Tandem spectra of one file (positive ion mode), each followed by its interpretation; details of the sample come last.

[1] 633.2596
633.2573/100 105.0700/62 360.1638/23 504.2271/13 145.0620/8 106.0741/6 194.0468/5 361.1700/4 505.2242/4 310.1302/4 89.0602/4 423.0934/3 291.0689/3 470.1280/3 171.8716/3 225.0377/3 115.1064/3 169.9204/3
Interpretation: By mass alone: 105.0700 C8H9+, 89.0602 C4H9O2+. It comes off at 195 s.

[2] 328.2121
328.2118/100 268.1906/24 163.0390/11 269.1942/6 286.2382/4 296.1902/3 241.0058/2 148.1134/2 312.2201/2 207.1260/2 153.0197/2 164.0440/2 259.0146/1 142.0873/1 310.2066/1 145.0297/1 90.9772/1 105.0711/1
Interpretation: Ion formula probably C17H30NO5+. Estimated probability 0.86. It comes off at 192 s.
Peaks: m/z 142.0873 C7H12NO2+ | m/z 163.0390 C9H7O3+ | m/z 268.1906 C15H26NO3+ (loss of C2H4O2) | m/z 328.2118 precursor

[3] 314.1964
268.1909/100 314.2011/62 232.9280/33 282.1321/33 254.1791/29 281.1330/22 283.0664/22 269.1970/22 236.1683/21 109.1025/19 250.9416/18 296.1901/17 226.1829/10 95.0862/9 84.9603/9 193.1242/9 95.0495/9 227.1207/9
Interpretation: Losses from the precursor: CH2O2 to 268.1909. By mass alone: 95.0862 C7H11+, 95.0495 C6H7O+. It comes off at 187 s.

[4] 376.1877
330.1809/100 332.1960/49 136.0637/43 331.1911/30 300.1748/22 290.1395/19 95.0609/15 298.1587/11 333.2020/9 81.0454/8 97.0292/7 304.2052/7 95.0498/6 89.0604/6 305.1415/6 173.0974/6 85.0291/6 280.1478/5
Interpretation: Losses from the precursor: CH2O2 to 330.1809. By mass alone: 97.0292 C5H5O2+, 95.0609 C5H7N2+, 95.0498 C6H7O+, 89.0604 C4H9O2+, 85.0291 C4H5O2+, 81.0454 C4H5N2+. It comes off at 182 s.

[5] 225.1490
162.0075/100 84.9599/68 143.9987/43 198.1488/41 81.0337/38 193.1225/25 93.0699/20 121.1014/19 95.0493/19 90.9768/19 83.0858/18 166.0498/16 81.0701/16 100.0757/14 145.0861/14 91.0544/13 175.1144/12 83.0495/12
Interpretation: Ion formula probably C13H21O3+. Much of the strong signal is not assigned to this ion. It comes off at 191 s.

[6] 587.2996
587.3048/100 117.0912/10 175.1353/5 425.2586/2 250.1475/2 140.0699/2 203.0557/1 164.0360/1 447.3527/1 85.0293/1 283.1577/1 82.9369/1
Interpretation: By mass alone: 117.0912 C6H13O2+, 85.0293 C4H5O2+. It comes off at 185 s.

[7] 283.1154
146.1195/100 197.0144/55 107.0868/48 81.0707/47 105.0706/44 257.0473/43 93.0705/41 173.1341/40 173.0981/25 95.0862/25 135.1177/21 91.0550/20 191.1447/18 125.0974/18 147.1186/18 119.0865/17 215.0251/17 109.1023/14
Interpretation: By mass alone: 105.0706 C8H9+, 95.0862 C7H11+, 93.0705 C7H9+, 91.0550 C7H7+, 81.0707 C6H9+. It comes off at 198 s.

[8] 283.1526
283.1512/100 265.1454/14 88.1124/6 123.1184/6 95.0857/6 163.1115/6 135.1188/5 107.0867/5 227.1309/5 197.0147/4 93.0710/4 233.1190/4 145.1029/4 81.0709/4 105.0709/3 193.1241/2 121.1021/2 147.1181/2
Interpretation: By mass alone: 121.1021 C9H13+, 95.0857 C7H11+, 88.1124 C5H14N+. It comes off at 183 s.

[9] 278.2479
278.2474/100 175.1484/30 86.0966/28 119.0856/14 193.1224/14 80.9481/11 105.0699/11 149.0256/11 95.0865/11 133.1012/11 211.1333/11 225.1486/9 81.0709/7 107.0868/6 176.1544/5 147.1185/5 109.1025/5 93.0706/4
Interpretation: Ranked ion formulas (unconfirmed): C18H32NO+ (score 0.51, explains 47%). Top candidate: [M+H]+ of C18H31NO. Assuming C18H32NO+: fragments: 175.1484 C13H19+, 133.1012 C10H13+, 119.0856 C9H11+, 105.0699 C8H9+, 95.0865 C7H11+, 93.0706 C7H9+, 86.0966 C5H12N+, 81.0709 C6H9+. It comes off at 188 s.

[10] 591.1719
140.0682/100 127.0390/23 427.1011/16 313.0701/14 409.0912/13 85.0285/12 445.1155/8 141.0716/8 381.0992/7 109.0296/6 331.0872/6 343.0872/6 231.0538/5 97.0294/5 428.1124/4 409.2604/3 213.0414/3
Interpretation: Ion formula probably C28H31O14+. Much of the strong signal is not assigned to this ion. It comes off at 186 s.

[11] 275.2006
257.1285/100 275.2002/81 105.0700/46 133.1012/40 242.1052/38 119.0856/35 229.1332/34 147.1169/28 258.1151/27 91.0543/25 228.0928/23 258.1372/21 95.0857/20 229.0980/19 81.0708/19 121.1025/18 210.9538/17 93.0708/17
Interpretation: The ion is C18H27O2+. Much of the strong signal is not assigned to this ion. It comes off at 196 s.

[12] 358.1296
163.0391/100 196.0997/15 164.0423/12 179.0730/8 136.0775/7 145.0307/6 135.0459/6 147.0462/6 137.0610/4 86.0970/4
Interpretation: The ion is C19H20NO6+. A better scan would help confirm this. Estimated probability 0.93. It comes off at 181 s.
Peaks: m/z 163.0391 C9H7O3+

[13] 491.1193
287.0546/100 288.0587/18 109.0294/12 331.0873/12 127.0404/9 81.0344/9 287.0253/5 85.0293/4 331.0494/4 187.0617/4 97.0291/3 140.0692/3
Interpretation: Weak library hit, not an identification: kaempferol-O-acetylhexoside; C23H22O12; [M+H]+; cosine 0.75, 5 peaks. It comes off at 186 s.

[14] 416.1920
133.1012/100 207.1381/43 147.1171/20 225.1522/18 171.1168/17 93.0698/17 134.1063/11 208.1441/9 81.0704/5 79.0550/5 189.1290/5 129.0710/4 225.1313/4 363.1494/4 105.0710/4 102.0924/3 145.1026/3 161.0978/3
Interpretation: C19H30NO9+; most likely C19H26O9 as [M+NH4]+. No structure assigned. A better scan would help confirm this. Estimated probability 0.92. It comes off at 196 s.
Possible structures for C19H26O9 [M+NH4]+ (probability): CC(C)c1ccc(COC2OC(COC(=O)CC(=O)O)C(O)C(O)C2O)cc1 (in silico) (0.14) | other (0.86)
Peaks: m/z 79.0550 C6H7+ | m/z 81.0704 C6H9+ | m/z 93.0698 C7H9+ | m/z 133.1012 C10H13+ | m/z 147.1171 C11H15+ | m/z 171.1168 C13H15+ | m/z 207.1381 C13H19O2+ | m/z 225.1522 C16H19N+•

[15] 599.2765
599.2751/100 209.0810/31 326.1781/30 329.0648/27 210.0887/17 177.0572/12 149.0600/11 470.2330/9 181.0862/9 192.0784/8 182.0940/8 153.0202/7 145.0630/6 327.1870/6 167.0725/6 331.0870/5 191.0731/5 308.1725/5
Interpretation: Losses from the precursor: C5H7NO3 to 470.2330. It comes off at 192 s.

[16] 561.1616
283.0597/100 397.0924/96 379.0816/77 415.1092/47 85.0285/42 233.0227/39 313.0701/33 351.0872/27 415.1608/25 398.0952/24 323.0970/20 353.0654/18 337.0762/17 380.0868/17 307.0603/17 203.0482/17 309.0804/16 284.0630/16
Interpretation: Likely cassiaoccidentalin A, CC1OC(c2c(O)cc3oc(-c4ccc(O)cc4)cc(=O)c3c2O)C(OC2OC(C)C(O)C(O)C2O)C(=O)C1O or a close isomer (C27H28O13, [M+H]+). Class: Flavonoids. Estimated probability 0.76. It comes off at 183 s.
Peaks: m/z 85.0285 C4H5O2+ | m/z 283.0597 C16H11O5+ | m/z 307.0603 C18H11O5+ | m/z 309.0804 C11H17O10+ | m/z 313.0701 C17H13O6+ | m/z 323.0970 C12H19O10+ | m/z 337.0762 C12H17O11+ | m/z 351.0872 C20H15O6+ | m/z 353.0654 C19H13O7+ | m/z 379.0816 C21H15O7+ | m/z 397.0924 C21H17O8+

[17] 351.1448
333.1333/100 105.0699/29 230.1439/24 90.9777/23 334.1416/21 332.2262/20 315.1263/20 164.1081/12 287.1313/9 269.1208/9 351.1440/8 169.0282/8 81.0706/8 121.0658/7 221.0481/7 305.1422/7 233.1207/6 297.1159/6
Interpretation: Ion formula probably C18H23O7+. A better scan would help confirm this. Estimated probability 0.81. It comes off at 187 s.
Peaks: m/z 81.0706 C6H9+ | m/z 105.0699 C8H9+ | m/z 121.0658 C8H9O+ | m/z 333.1333 C18H21O6+ (loss of H2O) | m/z 334.1416 C18H22O6+• | m/z 351.1440 precursor

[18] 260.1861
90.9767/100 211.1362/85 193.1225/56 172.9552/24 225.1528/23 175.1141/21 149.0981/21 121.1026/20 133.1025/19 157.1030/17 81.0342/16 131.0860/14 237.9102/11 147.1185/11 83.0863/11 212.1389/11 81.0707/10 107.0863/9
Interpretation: Ion formula probably C13H26NO4+. Another ion of the same compound would help confirm this. Much of the strong signal is not assigned to this ion. It comes off at 188 s.

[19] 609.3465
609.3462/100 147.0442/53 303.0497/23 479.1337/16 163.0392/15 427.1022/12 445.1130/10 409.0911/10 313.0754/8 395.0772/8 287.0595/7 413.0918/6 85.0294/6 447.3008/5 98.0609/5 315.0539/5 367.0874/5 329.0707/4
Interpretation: Ion formula probably C27H54NaO13+. Another ion of the same compound would help confirm this. It comes off at 188 s.

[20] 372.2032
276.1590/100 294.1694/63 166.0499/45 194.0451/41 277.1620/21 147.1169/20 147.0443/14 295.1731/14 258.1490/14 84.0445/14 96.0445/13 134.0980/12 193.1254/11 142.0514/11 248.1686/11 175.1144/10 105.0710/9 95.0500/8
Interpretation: Ion formula probably C18H30NO7+. Estimated probability 0.73. It comes off at 187 s.
Peaks: m/z 84.0445 C4H6NO+ | m/z 95.0500 C6H7O+ | m/z 96.0445 C5H6NO+ | m/z 147.0443 C9H7O2+ | m/z 147.1169 C11H15+ | m/z 166.0499 C8H8NO3+ | m/z 194.0451 C9H8NO4+ | m/z 258.1490 C16H20NO2+ | m/z 276.1590 C16H22NO3+ (loss of C2H8O4) | m/z 294.1694 C16H24NO4+ (loss of C2H6O3)

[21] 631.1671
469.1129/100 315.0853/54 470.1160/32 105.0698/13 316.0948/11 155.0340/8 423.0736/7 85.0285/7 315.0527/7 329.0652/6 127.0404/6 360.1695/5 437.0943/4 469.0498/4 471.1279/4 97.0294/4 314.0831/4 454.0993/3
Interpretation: Ion formula probably C30H31O15+. Estimated probability 0.67. It comes off at 194 s.
Peaks: m/z 85.0285 C4H5O2+ | m/z 105.0698 C8H9+ | m/z 155.0340 C7H7O4+ | m/z 315.0853 C17H15O6+ | m/z 316.0948 C17H16O6+• | m/z 329.0652 C17H13O7+ | m/z 437.0943 C16H21O14+ | m/z 469.1129 C24H21O10+ | m/z 471.1279 C24H23O10+

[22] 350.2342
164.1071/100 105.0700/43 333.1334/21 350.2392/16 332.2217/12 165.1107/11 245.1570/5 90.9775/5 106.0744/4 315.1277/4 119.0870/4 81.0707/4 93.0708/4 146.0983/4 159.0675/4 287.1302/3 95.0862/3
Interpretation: Ranked ion formulas (unconfirmed): C20H32NO4+ (score 0.89, explains 52%). Assuming C20H32NO4+: peaks explained: 332.2217 C20H30NO3+, 164.1071 C10H14NO+, 105.0700 C8H9+, 93.0708 C7H9+, 81.0707 C6H9+. It comes off at 190 s.

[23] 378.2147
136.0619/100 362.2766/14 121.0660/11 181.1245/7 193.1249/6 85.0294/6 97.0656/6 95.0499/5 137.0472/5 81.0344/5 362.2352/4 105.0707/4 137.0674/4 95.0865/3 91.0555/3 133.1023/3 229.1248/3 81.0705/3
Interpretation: By mass alone: 136.0619 C5H6N5+, 97.0656 C6H9O+, 95.0499 C6H7O+. It comes off at 190 s.

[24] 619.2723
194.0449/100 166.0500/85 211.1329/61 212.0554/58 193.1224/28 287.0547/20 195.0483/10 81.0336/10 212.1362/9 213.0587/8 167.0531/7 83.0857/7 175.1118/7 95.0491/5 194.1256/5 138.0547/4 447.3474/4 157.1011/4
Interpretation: By mass alone: 83.0857 C6H11+, 81.0336 C5H5O+. It comes off at 194 s.

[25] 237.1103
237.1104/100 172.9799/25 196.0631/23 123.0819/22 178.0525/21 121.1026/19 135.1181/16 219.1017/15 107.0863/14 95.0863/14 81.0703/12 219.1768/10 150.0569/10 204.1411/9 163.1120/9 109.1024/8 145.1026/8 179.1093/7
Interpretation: The ion is C11H18NaO4+. Another ion of the same compound would help confirm this. It comes off at 183 s.

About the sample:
Organism: Zea mays
MS platform: Q-Exactive
Preparation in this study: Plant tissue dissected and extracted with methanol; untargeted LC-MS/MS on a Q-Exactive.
Treatment: untreated control
Extract: methanol
Material: corn plant tissue
Data set: Corn-Bacillus Interaction V
